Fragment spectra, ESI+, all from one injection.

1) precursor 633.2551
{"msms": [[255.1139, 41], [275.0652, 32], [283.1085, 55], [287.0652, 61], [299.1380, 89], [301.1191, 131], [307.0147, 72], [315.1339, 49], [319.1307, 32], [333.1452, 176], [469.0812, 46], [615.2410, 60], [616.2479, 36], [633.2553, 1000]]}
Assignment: Likely formula C33H36N4O9 ([M+H]+, ion C33H37N4O9+). (p = 0.87). tR 23 s.
Peaks:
- m/z 255.1139 C15H15N2O2+
- m/z 275.0652 C13H11N2O5+
- m/z 283.1085 C16H15N2O3+
- m/z 287.0652 C14H11N2O5+
- m/z 299.1380 C17H19N2O3+
- m/z 301.1191 C16H17N2O4+
- m/z 315.1339 C17H19N2O4+
- m/z 319.1307 C16H19N2O5+
- m/z 333.1452 C17H21N2O5+
- m/z 633.2553 C33H37N4O9+ precursor

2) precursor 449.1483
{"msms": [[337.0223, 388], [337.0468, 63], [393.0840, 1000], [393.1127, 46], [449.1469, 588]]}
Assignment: Ion formula probably C19H31O8P2+. A better scan would help confirm this. tR 55 s.

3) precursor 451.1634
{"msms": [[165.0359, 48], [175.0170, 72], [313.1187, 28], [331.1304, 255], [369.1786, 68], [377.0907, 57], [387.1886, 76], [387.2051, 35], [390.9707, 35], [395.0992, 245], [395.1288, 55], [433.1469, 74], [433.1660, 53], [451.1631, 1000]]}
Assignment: Not annotated. tR 53 s.

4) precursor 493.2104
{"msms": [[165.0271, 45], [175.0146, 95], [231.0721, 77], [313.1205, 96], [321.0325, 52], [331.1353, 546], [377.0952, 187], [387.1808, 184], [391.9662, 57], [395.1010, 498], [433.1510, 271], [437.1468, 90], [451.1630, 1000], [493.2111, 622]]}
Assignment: Ion formula probably C22H39O8P2+. This ion alone may not settle the call. (p = 0.68). tR 54 s.
Peaks:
- m/z 313.1205 C15H22O5P+ loss of C7H17O3P
- m/z 395.1010 C15H25O8P2+ loss of C7H14
- m/z 451.1630 C19H33O8P2+ loss of C3H6
- m/z 493.2111 C22H39O8P2+ precursor

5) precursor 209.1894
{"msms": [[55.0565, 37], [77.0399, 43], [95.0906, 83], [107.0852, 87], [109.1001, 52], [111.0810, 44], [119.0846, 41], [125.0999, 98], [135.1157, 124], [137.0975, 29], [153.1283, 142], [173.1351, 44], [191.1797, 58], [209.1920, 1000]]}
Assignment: Neutral losses: H2O to 191.1797, C4H8 to 153.1283. Fragments with one fitting formula: 153.1283 C10H17O+, 111.0810 C7H11O+, 107.0852 C8H11+. tR 52 s.

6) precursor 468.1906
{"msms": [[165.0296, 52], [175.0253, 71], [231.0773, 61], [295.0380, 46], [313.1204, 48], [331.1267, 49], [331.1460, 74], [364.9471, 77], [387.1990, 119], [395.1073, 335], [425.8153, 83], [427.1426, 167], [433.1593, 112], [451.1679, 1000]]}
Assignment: Candidate ion formulas, none certain: C22H28F2N3O6+ 0.15. tR 55 s.

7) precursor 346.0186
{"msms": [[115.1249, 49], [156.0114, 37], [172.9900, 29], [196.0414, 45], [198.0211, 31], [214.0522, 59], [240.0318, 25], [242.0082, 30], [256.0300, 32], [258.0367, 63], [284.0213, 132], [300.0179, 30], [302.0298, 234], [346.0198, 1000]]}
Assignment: Likely metal adduct ion. (p = 0.65). tR 35 s.

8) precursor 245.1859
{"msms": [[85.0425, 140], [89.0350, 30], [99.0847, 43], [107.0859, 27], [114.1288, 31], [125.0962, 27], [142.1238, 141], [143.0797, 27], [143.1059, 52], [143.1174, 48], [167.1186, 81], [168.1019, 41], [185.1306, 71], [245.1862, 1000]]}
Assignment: Ion formula probably C12H25N2O3+. (p = 0.77). tR 32 s.
Peaks:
- m/z 89.0350 C2H5N2O2+ loss of C10H20O
- m/z 107.0859 C8H11+ loss of C4H14N2O3
- m/z 114.1288 C7H16N+ loss of C5H9NO3
- m/z 125.0962 C8H13O+ loss of C4H12N2O2
- m/z 142.1238 C8H16NO+ loss of C4H9NO2
- m/z 143.1059 C8H15O2+ loss of C4H10N2O
- m/z 143.1174 C7H15N2O+ loss of C5H10O2
- m/z 167.1186 C9H15N2O+ loss of C3H10O2
- m/z 168.1019 C9H14NO2+ loss of C3H11NO
- m/z 245.1862 C12H25N2O3+ precursor

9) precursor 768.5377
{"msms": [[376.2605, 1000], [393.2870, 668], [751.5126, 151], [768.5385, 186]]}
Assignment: Ion formula probably C42H70N7O6+. This ion alone may not settle the call. (p = 0.62). tR 36 s.
Peaks:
- m/z 376.2605 C21H34N3O3+
- m/z 393.2870 C21H37N4O3+
- m/z 751.5126 C42H67N6O6+ loss of NH3
- m/z 768.5385 C42H70N7O6+ precursor

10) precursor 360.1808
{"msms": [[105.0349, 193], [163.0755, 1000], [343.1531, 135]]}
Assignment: Tentatively Di(propylene glycol) dibenzoate, CC(COCC(C)OC(=O)c1ccccc1)OC(=O)c1ccccc1 or a related isomer (C20H22O5, [M+NH4]+). (p = 0.64). tR 58 s.
Peaks:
- m/z 163.0755 C10H11O2+ loss of C10H15NO3
- m/z 343.1531 C20H23O5+ loss of NH3
Possible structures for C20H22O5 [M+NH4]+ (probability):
- Di(propylene glycol) dibenzoate, CC(COCC(C)OC(=O)c1ccccc1)OC(=O)c1ccccc1, p=0.29
- 2-(2-benzoyloxypropoxy)propyl benzoate, CC(COC(=O)c1ccccc1)OCC(C)OC(=O)c1ccccc1, p=0.10
- 2-(1-benzoyloxypropan-2-yloxy)propyl benzoate, CC(COC(=O)c1ccccc1)OC(C)COC(=O)c1ccccc1, p=0.08
- 3-(3-benzoyloxypropoxy)propyl benzoate, O=C(OCCCOCCCOC(=O)c1ccccc1)c1ccccc1, p=0.07
- other, p=0.46

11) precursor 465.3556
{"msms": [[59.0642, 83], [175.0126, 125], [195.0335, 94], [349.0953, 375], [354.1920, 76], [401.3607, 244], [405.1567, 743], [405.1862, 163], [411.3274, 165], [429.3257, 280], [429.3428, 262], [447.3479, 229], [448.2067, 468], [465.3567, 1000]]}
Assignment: Neutral losses: H2O to 447.3479, 3 H2O to 411.3274. tR 53 s.

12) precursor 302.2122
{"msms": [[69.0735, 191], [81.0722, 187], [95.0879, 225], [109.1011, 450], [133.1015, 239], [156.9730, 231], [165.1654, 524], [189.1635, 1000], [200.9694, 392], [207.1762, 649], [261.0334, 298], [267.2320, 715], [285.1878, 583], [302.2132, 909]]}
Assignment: Neutral losses: NH3 to 285.1878. Fragments with one fitting formula: 133.1015 C10H13+, 109.1011 C8H13+. tR 50 s.

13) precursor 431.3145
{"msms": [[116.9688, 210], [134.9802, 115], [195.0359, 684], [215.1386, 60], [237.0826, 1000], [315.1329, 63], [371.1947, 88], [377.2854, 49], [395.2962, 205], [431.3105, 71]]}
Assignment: Ion formula probably C27H43O4+. Much of the strong signal is not assigned to this ion. tR 50 s.

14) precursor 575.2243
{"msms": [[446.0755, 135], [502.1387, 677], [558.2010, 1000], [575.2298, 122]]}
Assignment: Neutral losses: NH3 to 558.2010. Candidate ion formulas, none certain: C32H32N4NaO5+ 0.25; C28H36ClN4O7+ 0.09. tR 46 s.

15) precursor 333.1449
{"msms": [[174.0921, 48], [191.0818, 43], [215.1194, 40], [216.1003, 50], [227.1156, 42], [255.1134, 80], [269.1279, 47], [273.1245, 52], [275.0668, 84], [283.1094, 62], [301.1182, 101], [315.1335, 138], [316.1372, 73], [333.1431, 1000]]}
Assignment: Ion formula probably C17H21N2O5+. May be an in-source fragment. (p = 0.78). tR 22 s.
Peaks:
- m/z 174.0921 C11H12NO+ loss of C6H9NO4
- m/z 191.0818 C10H11N2O2+ loss of C7H10O3
- m/z 215.1194 C13H15N2O+ loss of C4H6O4
- m/z 227.1156 C11H17NO4+•
- m/z 255.1134 C15H15N2O2+ loss of C2H6O3
- m/z 269.1279 C16H17N2O2+ loss of CH2O2 + H2O
- m/z 273.1245 C15H17N2O3+ loss of C2H4O2
- m/z 275.0668 C13H11N2O5+ loss of C4H10
- m/z 283.1094 C16H15N2O3+ loss of CH6O2
- m/z 301.1182 C16H17N2O4+ loss of CH4O
- m/z 315.1335 C17H19N2O4+ loss of H2O
- m/z 333.1431 C17H21N2O5+ precursor

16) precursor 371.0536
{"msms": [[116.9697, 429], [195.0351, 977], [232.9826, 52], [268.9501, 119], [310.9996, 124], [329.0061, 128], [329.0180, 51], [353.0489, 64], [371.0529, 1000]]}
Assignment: Likely metal adduct ion. (p = 0.78). tR 55 s.

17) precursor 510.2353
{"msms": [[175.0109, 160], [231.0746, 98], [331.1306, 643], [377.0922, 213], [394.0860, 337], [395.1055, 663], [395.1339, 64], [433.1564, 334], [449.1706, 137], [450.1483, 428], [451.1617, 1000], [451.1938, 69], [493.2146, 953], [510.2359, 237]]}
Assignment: Ion formula probably C22H42NO8P2+. A better scan would help confirm this. tR 56 s.

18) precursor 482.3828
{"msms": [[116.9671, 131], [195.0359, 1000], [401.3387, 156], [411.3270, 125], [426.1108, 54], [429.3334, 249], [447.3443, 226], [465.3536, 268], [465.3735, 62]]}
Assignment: Composition C28H52NO5+; not identified further. A better scan would help confirm this. tR 55 s.

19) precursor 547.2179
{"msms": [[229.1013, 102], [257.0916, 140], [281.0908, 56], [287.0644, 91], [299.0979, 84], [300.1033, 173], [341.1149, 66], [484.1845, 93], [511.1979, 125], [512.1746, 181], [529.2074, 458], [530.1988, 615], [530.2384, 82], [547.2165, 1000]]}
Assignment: Likely formula C29H30N4O7 ([M+H]+, ion C29H31N4O7+). (p = 0.78). tR 22 s.
Peaks:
- m/z 229.1013 C18H13+
- m/z 257.0916 C14H13N2O3+
- m/z 281.0908 C16H13N2O3+
- m/z 299.0979 C11H15N4O6+
- m/z 300.1033 C20H14NO2+
- m/z 341.1149 C18H17N2O5+
- m/z 484.1845 C28H26N3O5+ loss of CH5NO2
- m/z 511.1979 C29H27N4O5+ loss of 2 H2O
- m/z 529.2074 C29H29N4O6+ loss of H2O
- m/z 547.2165 C29H31N4O7+ precursor

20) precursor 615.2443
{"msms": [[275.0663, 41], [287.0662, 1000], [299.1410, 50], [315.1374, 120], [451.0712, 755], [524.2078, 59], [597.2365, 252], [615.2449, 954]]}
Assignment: Likely formula C33H34N4O8 ([M+H]+, ion C33H35N4O8+). Class: Tetrapyrroles and derivatives. A better scan would help confirm this. (p = 0.86). tR 23 s.
Peaks:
- m/z 275.0663 C13H11N2O5+
- m/z 287.0662 C14H11N2O5+
- m/z 299.1410 C17H19N2O3+
- m/z 315.1374 C22H19O2+
- m/z 524.2078 C32H30NO6+ loss of CH5N3O2
- m/z 597.2365 C33H33N4O7+ loss of H2O
- m/z 615.2449 C33H35N4O8+ precursor

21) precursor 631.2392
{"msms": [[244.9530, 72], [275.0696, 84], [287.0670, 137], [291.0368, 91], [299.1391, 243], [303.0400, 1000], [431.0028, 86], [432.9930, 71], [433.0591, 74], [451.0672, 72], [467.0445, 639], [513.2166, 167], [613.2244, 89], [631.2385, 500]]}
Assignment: Likely formula C33H34N4O9 ([M+H]+, ion C33H35N4O9+). Class: Tetrapyrroles and derivatives. A better scan would help confirm this. (p = 0.85). tR 23 s.
Peaks:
- m/z 275.0696 C18H11O3+
- m/z 287.0670 C14H11N2O5+
- m/z 291.0368 C11H7N4O6+
- m/z 299.1391 C17H19N2O3+
- m/z 513.2166 C29H29N4O5+ loss of C4H6O4
- m/z 631.2385 C33H35N4O9+ precursor

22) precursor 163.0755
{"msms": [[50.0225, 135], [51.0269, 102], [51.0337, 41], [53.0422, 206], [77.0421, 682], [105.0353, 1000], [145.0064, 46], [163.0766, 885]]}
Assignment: Composition C10H11O2+; not identified further. A better scan would help confirm this. Much of the strong signal is not assigned to this ion. tR 57 s.

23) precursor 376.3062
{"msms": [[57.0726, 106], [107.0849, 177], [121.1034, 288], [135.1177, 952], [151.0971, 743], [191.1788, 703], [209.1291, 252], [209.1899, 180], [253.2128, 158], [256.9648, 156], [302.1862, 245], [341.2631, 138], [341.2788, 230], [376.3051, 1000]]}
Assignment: Fragments with one fitting formula: 135.1177 C10H15+, 107.0849 C8H11+. Candidate ion formulas, none certain: C20H42NO5+ 0.16. tR 53 s.

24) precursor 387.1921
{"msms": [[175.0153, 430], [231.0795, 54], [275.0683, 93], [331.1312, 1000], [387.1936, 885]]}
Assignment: Neutral losses: C4H8 to 331.1312. Candidate ion formulas, none certain: C19H32O6P+ 0.56; C24H28NaO3+ 0.09. If C19H32O6P+: fragments: 331.1312 C15H24O6P+, 275.0683 C11H16O6P+, 231.0795 C10H16O4P+, 175.0153 C6H8O4P+. tR 43 s.

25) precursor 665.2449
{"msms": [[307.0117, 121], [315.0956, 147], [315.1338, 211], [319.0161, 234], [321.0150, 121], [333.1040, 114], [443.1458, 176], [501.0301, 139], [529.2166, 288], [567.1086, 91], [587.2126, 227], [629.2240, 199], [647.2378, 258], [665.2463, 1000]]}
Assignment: Neutral losses: H2O to 647.2378, 2 H2O to 629.2240. tR 24 s.

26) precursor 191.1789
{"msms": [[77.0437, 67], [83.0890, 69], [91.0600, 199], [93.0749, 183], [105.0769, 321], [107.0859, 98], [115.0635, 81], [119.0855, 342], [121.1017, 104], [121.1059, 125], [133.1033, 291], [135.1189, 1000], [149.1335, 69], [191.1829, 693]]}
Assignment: Fragments with one fitting formula: 149.1335 C11H17+, 121.1017 C9H13+, 119.0855 C9H11+, 107.0859 C8H11+. tR 52 s.

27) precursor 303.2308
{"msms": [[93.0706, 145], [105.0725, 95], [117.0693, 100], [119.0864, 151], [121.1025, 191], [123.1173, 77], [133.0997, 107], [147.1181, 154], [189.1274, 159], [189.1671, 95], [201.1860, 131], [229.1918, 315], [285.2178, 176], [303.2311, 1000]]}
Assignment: Composition C20H31O2+; not identified further. tR 58 s.

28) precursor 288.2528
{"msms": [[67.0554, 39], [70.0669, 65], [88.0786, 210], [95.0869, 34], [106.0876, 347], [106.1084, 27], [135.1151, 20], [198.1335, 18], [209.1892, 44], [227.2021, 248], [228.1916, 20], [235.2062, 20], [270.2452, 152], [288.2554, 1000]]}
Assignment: Composition C16H34NO3+; not identified further. A better scan would help confirm this. tR 57 s.

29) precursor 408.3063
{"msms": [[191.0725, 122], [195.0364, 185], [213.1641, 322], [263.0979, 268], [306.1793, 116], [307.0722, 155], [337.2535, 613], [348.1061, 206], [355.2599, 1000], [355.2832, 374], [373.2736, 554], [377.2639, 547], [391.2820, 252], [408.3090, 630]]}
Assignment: Neutral losses: NH3 to 391.2820. tR 38 s.

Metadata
Organism or sample type: Homo sapiens
Material: plasma
Method: QTOF positive mode
Dataset: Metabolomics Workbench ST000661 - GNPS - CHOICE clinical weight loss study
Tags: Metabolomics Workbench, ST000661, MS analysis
